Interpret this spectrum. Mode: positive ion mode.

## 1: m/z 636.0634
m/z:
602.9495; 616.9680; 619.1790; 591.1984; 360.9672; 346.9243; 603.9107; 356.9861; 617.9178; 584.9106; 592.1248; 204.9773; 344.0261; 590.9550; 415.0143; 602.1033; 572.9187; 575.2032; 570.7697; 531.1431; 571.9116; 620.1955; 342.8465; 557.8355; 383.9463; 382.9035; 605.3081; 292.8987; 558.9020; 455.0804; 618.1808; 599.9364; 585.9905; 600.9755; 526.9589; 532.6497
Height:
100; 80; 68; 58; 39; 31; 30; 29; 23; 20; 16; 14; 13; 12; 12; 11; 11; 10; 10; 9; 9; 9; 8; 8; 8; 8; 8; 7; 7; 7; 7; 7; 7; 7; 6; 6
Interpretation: Likely inorganic or metal-containing ion. Retention time: 5.3 min.

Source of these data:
Source: Fungi
Mass spectrometer: amaZon X
Preparation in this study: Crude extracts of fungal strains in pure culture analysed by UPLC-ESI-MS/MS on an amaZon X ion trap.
Material: crude extract of pure fungal culture
Setting: root endosphere isolate
Method: UPLC-ESI-MS/MS, amaZon X
Data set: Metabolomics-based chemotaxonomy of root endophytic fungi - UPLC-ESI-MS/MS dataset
